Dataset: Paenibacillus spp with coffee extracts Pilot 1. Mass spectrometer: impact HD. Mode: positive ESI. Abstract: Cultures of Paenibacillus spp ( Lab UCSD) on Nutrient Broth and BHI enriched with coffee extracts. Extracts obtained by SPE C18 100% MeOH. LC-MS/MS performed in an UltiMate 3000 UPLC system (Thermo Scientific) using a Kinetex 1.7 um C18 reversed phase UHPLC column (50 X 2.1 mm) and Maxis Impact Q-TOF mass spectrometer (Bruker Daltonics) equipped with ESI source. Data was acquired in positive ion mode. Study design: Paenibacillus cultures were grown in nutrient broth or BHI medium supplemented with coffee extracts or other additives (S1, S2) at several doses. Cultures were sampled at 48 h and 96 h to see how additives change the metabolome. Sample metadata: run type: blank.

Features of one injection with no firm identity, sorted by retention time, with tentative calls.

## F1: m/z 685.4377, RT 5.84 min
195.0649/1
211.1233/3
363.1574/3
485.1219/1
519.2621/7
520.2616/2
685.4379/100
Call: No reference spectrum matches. Ranked ion formulas (unconfirmed): C42H63NaO4P+ 0.09.

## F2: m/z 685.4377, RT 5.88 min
188.9455/1
211.1250/1
228.9679/1
338.9428/1
353.2593/2
497.2803/1
519.2588/3
520.2689/1 (C30H42NaO4P+•)
685.4360/100 (precursor)
Call: Best ion formula, uncertain: C42H63NaO4P+. Likely class: Organic phosphoric acids and derivatives. Another ion of the same compound would help confirm this. (p = 0.85)

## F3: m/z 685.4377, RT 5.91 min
128.9225/1
188.9402/1
211.1256/2
353.2580/6
354.2587/3
363.1610/1
497.2535/1
519.2628/1 (C30H41NaO4P+)
685.4369/100 (precursor)
Call: Likely Tris(2,4-di-tert-butylphenyl)phosphate, CC(C)(C)c1ccc(OP(=O)(Oc2ccc(C(C)(C)C)cc2C(C)(C)C)Oc2ccc(C(C)(C)C)cc2C(C)(C)C)c(C(C)(C)C)c1 (C42H63O4P, [M+Na]+). Likely class: Organic phosphoric acids and derivatives. Another ion of the same compound would help confirm this. (p = 0.75)

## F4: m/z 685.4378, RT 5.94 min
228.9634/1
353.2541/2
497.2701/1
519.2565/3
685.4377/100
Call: Composition C42H63NaO4P+; not identified further. Another ion of the same compound would help confirm this.

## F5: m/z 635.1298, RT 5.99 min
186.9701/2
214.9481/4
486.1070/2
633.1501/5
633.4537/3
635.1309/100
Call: Reads as inorganic or metal-containing ion. A better scan would help confirm this. (p = 0.78)

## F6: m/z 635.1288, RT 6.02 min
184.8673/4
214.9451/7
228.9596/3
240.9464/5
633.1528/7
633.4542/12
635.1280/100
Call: Reads as inorganic or metal-containing ion. A better scan would help confirm this. (p = 0.78)

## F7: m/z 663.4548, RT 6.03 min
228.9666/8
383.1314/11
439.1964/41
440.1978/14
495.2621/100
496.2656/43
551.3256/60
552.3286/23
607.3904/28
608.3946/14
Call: Best ion formula, uncertain: C42H64O4P+. This spectrum alone may not be enough to confirm it.

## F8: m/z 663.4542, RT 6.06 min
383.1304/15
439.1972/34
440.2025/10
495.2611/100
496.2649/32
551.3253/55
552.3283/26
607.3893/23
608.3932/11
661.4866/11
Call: Best ion formula, uncertain: C42H64O4P+. This spectrum alone may not be enough to confirm it.
